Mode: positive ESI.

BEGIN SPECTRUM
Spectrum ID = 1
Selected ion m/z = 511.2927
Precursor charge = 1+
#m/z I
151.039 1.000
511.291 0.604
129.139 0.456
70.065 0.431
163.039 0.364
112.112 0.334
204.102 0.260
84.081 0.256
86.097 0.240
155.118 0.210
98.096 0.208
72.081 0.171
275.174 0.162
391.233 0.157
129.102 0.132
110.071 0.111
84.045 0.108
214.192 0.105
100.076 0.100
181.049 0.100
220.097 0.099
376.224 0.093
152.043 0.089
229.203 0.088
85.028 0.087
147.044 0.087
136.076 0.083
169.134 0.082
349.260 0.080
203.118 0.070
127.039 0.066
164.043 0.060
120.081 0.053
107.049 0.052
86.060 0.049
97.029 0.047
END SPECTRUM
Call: C28H39N4O5+; most likely C28H38N4O5 as [M+H]+. No structure assigned. Retention time: 1.8 min.
Fragment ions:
- m/z 70.065 C4H8N+
- m/z 72.081 C4H10N+
- m/z 84.045 C4H6NO+
- m/z 84.081 C5H10N+
- m/z 85.028 C4H5O2+
- m/z 86.060 C4H8NO+
- m/z 86.097 C5H12N+
- m/z 97.029 C5H5O2+
- m/z 98.096 C6H12N+
- m/z 100.076 C5H10NO+
- m/z 107.049 C7H7O+
- m/z 110.071 C5H8N3+
- m/z 112.112 C7H14N+
- m/z 120.081 C8H10N+
- m/z 127.039 C6H7O3+
- m/z 129.102 C6H13N2O+
- m/z 129.139 C7H17N2+
- m/z 136.076 C8H10NO+
- m/z 147.044 C9H7O2+
- m/z 151.039 C8H7O3+
- m/z 155.118 C8H15N2O+
- m/z 163.039 C9H7O3+
- m/z 169.134 C9H17N2O+
- m/z 181.049 C9H9O4+
- m/z 203.118 C12H15N2O+
- m/z 204.102 C12H14NO2+
- m/z 214.192 C11H24N3O+
- m/z 220.097 C12H14NO3+
- m/z 229.203 C11H25N4O+
- m/z 275.174 C16H23N2O2+
- m/z 349.260 C19H33N4O2+ (C9H6O3 lost)
- m/z 376.224 C20H30N3O4+ (C8H9NO lost)
- m/z 391.233 C20H31N4O4+ (C8H8O lost)
- m/z 511.291 C28H39N4O5+ (precursor)
Structure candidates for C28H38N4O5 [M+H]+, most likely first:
- NCCCNCCCCNCCCN(C(=O)C=Cc1ccc(O)cc1)C(=O)C=Cc1ccc(O)c(O)c1 22%
- O=C1CC(c2ccc(O)cc2)NCCCNCCCCN(C(=O)C=Cc2ccc(O)c(O)c2)CCCN1 (in silico) 6%
- something else 72%

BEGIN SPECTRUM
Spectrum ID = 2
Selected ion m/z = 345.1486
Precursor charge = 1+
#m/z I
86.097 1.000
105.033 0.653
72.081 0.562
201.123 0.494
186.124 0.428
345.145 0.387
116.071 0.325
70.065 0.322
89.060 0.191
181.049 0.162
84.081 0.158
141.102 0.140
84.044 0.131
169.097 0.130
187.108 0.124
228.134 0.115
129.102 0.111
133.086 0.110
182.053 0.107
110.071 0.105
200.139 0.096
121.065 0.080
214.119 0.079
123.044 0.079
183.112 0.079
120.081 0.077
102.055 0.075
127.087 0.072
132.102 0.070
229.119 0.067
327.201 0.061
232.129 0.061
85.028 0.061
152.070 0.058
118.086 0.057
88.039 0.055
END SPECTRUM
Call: Fragments with one fitting formula: 120.081 C8H10N+, 118.086 C5H12NO2+, 116.071 C5H10NO2+, 102.055 C4H8NO2+, 89.060 C4H9O2+, 88.039 C3H6NO2+, 86.097 C5H12N+, 85.028 C4H5O2+, 84.081 C5H10N+, 84.044 C4H6NO+, 72.081 C4H10N+, 70.065 C4H8N+. Often a marker: 89.060 (polyethylene glycol unit), 86.097 (leucine or isoleucine immonium), 84.081 (lysine or pipecolate immonium); isomers are possible. No confident formula. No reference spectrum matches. Retention time: 1.8 min.

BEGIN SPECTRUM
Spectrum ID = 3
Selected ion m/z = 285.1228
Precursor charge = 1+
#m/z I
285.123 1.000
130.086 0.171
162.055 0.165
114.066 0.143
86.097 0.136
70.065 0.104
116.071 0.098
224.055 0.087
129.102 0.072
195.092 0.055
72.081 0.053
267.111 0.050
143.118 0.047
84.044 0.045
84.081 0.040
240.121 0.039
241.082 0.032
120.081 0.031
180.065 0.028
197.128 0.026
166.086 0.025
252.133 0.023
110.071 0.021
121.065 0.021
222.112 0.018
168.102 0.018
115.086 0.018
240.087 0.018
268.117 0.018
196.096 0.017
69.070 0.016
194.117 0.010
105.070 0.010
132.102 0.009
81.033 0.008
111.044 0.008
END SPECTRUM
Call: Tentative composition C16H17N2O3+. This scan alone may not settle the call. Retention time: 1.8 min.
Fragment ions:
- m/z 69.070 C5H9+
- m/z 70.065 C4H8N+
- m/z 72.081 C4H10N+
- m/z 81.033 C5H5O+
- m/z 84.044 C4H6NO+
- m/z 84.081 C5H10N+
- m/z 105.070 C8H9+ (C8H8N2O3 lost)
- m/z 111.044 C6H7O2+ (C10H10N2O lost)
- m/z 115.086 C5H11N2O+ (C11H6O2 lost)
- m/z 116.071 C5H10NO2+ (C11H7NO lost)
- m/z 120.081 C8H10N+ (C8H7NO3 lost)
- m/z 121.065 C8H9O+ (C8H8N2O2 lost)
- m/z 130.086 C6H12NO2+ (C10H5NO lost)
- m/z 162.055 C9H8NO2+ (C7H9NO lost)
- m/z 166.086 C9H12NO2+ (C7H5NO lost)
- m/z 180.065 C9H10NO3+ (C7H7N lost)
- m/z 195.092 C13H11N2+ (C3H6O3 lost)
- m/z 285.123 C16H17N2O3+ (precursor)

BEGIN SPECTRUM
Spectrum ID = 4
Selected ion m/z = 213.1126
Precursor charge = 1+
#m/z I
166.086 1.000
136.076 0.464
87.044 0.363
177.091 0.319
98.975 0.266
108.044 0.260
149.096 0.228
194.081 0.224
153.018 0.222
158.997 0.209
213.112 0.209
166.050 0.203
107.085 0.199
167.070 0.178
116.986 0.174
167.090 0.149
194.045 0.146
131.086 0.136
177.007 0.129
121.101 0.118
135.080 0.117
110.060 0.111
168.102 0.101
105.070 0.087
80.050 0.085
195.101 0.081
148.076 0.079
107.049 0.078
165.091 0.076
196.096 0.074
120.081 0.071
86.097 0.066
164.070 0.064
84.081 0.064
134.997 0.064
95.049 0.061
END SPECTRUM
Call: Tentative composition C11H17O4+. Much of the strong signal is not assigned to this ion. Retention time: 1.8 min.

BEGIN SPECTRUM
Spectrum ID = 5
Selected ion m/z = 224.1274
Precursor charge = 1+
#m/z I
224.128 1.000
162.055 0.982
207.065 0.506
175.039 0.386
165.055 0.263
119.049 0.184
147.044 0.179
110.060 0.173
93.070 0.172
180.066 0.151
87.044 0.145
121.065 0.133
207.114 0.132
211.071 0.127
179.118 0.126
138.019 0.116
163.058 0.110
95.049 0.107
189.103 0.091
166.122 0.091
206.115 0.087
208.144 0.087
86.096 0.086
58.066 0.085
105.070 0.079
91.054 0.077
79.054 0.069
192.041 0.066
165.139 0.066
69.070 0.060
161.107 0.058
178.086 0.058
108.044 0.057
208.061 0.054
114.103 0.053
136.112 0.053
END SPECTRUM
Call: Tentative composition C12H18NO3+. Retention time: 1.8 min.
Fragment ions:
- m/z 58.066 C3H8N+ (C9H10O3 lost)
- m/z 69.070 C5H9+ (C7H9NO3 lost)
- m/z 79.054 C6H7+ (C6H11NO3 lost)
- m/z 86.096 C5H12N+ (C7H6O3 lost)
- m/z 87.044 C4H7O2+ (C8H11NO lost)
- m/z 91.054 C7H7+ (C5H11NO3 lost)
- m/z 93.070 C7H9+ (C5H9NO3 lost)
- m/z 95.049 C6H7O+ (C6H11NO2 lost)
- m/z 105.070 C8H9+ (C4H9NO3 lost)
- m/z 108.044 C6H6NO+ (C6H12O2 lost)
- m/z 110.060 C6H8NO+ (C6H10O2 lost)
- m/z 119.049 C8H7O+ (C4H11NO2 lost)
- m/z 121.065 C8H9O+ (C4H9NO2 lost)
- m/z 136.112 C9H14N+ (C3H4O3 lost)
- m/z 138.019 C6H4NO3+ (C6H14 lost)
- m/z 147.044 C9H7O2+ (C3H11NO lost)
- m/z 162.055 C9H8NO2+ (C3H10O lost)
- m/z 165.055 C9H9O3+ (C3H9N lost)
- m/z 166.122 C10H16NO+ (C2H2O2 lost)
- m/z 178.086 C10H12NO2+ (C2H6O lost)
- m/z 180.066 C9H10NO3+ (C3H8 lost)
- m/z 224.128 C12H18NO3+ (precursor)

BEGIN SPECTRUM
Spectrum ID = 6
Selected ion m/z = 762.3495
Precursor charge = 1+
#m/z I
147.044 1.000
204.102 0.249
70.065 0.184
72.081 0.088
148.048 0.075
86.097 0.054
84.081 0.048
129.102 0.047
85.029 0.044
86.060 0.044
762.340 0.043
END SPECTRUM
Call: C37H52N3O14+; most likely C37H51N3O14 as [M+H]+. No structure assigned. Retention time: 1.8 min.
Fragment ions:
- m/z 70.065 C4H8N+
- m/z 72.081 C4H10N+
- m/z 84.081 C5H10N+
- m/z 85.029 C4H5O2+
- m/z 86.060 C4H8NO+
- m/z 86.097 C5H12N+
- m/z 129.102 C6H13N2O+
- m/z 147.044 C9H7O2+
- m/z 204.102 C12H14NO2+
- m/z 762.340 C37H52N3O14+ (precursor)
Structure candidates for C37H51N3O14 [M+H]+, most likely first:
- O=C(C=Cc1ccc(OC2OC(CO)C(O)C(O)C2O)cc1)NCCCCNCCCNC(=O)C=Cc1ccc(OC2OC(CO)C(O)C(O)C2O)cc1 (in silico) 13%
- something else 87%

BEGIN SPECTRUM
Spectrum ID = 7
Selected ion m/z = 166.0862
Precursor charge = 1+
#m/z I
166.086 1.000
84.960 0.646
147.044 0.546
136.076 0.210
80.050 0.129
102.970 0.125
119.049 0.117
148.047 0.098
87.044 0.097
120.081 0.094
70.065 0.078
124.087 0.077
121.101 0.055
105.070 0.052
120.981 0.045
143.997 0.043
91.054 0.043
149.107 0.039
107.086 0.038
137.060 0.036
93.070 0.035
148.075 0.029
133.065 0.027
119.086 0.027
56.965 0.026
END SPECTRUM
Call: Tentative composition C9H12NO2+. Retention time: 1.8 min.

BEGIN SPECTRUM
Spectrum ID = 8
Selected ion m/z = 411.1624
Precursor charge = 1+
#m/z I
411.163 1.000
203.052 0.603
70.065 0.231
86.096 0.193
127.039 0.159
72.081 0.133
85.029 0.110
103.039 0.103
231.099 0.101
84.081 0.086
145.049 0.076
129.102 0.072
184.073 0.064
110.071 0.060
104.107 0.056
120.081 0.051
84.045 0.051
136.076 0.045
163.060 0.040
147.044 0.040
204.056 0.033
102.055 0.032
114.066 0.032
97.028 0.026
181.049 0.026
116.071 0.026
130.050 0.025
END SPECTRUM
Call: Mass differences fit C6H12O6 to 231.099. Fragments with one fitting formula: 136.076 C8H10NO+, 120.081 C8H10N+, 104.107 C5H14NO+, 103.039 C4H7O3+, 102.055 C4H8NO2+, 86.096 C5H12N+, 85.029 C4H5O2+, 84.081 C5H10N+, 84.045 C4H6NO+, 72.081 C4H10N+, 70.065 C4H8N+. Often a marker: 70.065 (proline immonium); isomers are possible. No confident formula. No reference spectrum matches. Retention time: 1.8 min.

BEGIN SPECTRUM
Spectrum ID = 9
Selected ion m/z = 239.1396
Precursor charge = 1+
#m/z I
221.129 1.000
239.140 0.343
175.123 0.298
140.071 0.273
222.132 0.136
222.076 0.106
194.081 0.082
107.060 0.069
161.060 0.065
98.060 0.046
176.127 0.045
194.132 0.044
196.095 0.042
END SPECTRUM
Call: C12H19N2O3+; most likely C12H18N2O3 as [M+H]+. No structure assigned. Retention time: 1.8 min.
Fragment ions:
- m/z 98.060 C5H8NO+ (C7H11NO2 lost)
- m/z 107.060 C6H7N2+ (C6H12O3 lost)
- m/z 140.071 C7H10NO2+ (C5H9NO lost)
- m/z 161.060 C10H9O2+ (C2H10N2O lost)
- m/z 175.123 C11H15N2+ (CH2O2 + H2O lost)
- m/z 194.081 C10H12NO3+ (C2H7N lost)
- m/z 221.129 C12H17N2O2+ (H2O lost)
- m/z 239.140 C12H19N2O3+ (precursor)

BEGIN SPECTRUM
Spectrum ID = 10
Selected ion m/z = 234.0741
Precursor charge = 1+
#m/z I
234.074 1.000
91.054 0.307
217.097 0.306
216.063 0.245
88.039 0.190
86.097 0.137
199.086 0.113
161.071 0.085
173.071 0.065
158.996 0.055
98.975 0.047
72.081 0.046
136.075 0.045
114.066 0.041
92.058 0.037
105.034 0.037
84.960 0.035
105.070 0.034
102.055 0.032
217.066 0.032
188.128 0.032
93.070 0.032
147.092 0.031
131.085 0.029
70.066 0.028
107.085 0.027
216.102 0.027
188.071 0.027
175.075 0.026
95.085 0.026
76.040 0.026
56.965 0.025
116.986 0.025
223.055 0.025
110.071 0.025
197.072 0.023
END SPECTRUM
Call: Tentative composition C10H13NNaO4+. This spectrum alone may not be enough to confirm it. Retention time: 1.8 min.

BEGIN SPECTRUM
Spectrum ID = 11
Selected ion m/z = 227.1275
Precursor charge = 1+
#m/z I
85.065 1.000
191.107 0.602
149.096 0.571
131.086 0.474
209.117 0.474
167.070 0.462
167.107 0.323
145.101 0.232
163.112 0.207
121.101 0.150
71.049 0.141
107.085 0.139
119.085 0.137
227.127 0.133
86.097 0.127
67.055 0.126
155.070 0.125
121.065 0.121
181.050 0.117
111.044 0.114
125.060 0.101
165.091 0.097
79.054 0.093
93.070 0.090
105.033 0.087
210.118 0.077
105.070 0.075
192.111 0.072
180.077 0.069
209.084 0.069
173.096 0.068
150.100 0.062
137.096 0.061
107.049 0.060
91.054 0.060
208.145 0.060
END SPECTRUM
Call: Mass differences fit H2O to 209.117, 2 H2O to 191.107, C2H4O2 to 167.107, CH2O2 + H2O to 163.112. Fragments with one fitting formula: 121.101 C9H13+, 119.085 C9H11+, 107.085 C8H11+, 105.070 C8H9+, 93.070 C7H9+, 91.054 C7H7+, 86.097 C5H12N+, 79.054 C6H7+, 71.049 C4H7O+, 67.055 C5H7+. No confident formula. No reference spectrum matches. Retention time: 1.8 min.

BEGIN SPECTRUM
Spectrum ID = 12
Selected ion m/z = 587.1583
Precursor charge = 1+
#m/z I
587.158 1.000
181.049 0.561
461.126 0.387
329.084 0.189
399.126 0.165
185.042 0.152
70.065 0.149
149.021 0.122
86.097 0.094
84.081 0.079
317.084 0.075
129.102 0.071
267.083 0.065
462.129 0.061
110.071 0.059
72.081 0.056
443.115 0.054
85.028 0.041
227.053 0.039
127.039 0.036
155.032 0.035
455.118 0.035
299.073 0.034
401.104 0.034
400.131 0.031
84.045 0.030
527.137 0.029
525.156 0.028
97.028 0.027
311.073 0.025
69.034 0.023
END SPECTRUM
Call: Fragments with one fitting formula: 86.097 C5H12N+, 85.028 C4H5O2+, 84.081 C5H10N+, 84.045 C4H6NO+, 72.081 C4H10N+, 70.065 C4H8N+. Often a marker: 86.097 (leucine or isoleucine immonium), 70.065 (proline immonium); isomers are possible. No confident formula. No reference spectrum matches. Retention time: 1.9 min.

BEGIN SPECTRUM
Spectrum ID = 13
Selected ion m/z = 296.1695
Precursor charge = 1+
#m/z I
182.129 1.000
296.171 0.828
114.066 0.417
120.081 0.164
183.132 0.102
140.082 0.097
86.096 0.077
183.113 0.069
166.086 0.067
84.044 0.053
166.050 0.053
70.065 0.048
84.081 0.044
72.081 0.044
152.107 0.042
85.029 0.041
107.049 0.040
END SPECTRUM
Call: Tentative composition C12H26NO7+. This spectrum alone may not be enough to confirm it. Retention time: 1.9 min.

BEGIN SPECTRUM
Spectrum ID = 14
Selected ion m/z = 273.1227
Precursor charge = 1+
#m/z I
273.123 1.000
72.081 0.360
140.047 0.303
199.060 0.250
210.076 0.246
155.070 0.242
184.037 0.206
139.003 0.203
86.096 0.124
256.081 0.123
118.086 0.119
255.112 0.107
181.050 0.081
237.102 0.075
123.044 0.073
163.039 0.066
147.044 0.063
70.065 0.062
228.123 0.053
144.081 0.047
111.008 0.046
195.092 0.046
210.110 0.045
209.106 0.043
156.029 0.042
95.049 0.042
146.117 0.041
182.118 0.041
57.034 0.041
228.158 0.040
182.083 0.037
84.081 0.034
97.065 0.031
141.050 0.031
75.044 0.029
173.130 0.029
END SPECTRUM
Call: C15H17N2O3+; most likely C15H16N2O3 as [M+H]+. No structure assigned. This scan alone may not settle the call. Retention time: 1.9 min.
Fragment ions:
- m/z 57.034 C3H5O+
- m/z 70.065 C4H8N+
- m/z 72.081 C4H10N+
- m/z 75.044 C3H7O2+ (C12H10N2O lost)
- m/z 84.081 C5H10N+ (C10H7NO3 lost)
- m/z 86.096 C5H12N+ (C10H5NO3 lost)
- m/z 95.049 C6H7O+ (C9H10N2O2 lost)
- m/z 97.065 C6H9O+ (C9H8N2O2 lost)
- m/z 111.008 C5H3O3+ (C10H14N2 lost)
- m/z 118.086 C5H12NO2+ (C10H5NO lost)
- m/z 123.044 C7H7O2+ (C8H10N2O lost)
- m/z 140.047 C7H8O3+•
- m/z 144.081 C10H10N+ (C5H7NO3 lost)
- m/z 147.044 C9H7O2+ (C6H10N2O lost)
- m/z 155.070 C8H11O3+ (C7H6N2 lost)
- m/z 163.039 C9H7O3+ (C6H10N2 lost)
- m/z 182.083 C12H10N2+•
- m/z 195.092 C13H11N2+ (C2H6O3 lost)
- m/z 209.106 C14H13N2+ (CH2O2 + H2O lost)
- m/z 237.102 C15H13N2O+ (2 H2O lost)
- m/z 255.112 C15H15N2O2+ (H2O lost)
- m/z 273.123 C15H17N2O3+ (precursor)

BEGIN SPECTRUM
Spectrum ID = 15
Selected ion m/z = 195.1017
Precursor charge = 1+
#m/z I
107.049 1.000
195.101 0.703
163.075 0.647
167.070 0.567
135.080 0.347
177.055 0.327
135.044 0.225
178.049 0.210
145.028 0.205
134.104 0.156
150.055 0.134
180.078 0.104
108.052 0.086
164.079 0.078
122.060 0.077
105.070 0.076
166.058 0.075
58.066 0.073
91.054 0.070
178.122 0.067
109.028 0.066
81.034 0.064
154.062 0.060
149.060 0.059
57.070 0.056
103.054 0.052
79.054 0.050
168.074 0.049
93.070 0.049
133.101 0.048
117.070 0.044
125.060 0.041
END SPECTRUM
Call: C11H15O3+; most likely C11H14O3 as [M+H]+. No structure assigned. Retention time: 1.9 min.
Fragment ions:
- m/z 57.070 C4H9+ (C7H6O3 lost)
- m/z 79.054 C6H7+ (C5H8O3 lost)
- m/z 81.034 C5H5O+ (C6H10O2 lost)
- m/z 91.054 C7H7+ (C4H8O3 lost)
- m/z 93.070 C7H9+ (C4H6O3 lost)
- m/z 103.054 C8H7+ (C3H8O3 lost)
- m/z 105.070 C8H9+ (C3H6O3 lost)
- m/z 107.049 C7H7O+ (C4H8O2 lost)
- m/z 109.028 C6H5O2+ (C5H10O lost)
- m/z 117.070 C9H9+ (C2H6O3 lost)
- m/z 125.060 C7H9O2+ (C4H6O lost)
- m/z 133.101 C10H13+ (CH2O3 lost)
- m/z 135.044 C8H7O2+ (C3H8O lost)
- m/z 135.080 C9H11O+ (C2H4O2 lost)
- m/z 149.060 C9H9O2+ (C2H6O lost)
- m/z 163.075 C10H11O2+ (CH4O lost)
- m/z 167.070 C9H11O3+ (C2H4 lost)
- m/z 180.078 C10H12O3+•
- m/z 195.101 C11H15O3+ (precursor)
Structure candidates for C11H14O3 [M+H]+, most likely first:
- 2,6-Dimethoxy-4-(1-propenyl)phenol, CC=Cc1cc(OC)c(O)c(OC)c1 25%
- something else 75%

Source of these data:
Species: Mus musculus
MS platform: Q Exactive
Study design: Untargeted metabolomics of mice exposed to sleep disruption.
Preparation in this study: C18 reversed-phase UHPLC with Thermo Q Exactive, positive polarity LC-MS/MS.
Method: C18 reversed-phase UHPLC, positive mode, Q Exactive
Strain: C57BL/6N
Treatment: sleep disruption (group not specified)
Project: ONR MouseStudy
Keywords: Sleep disruption
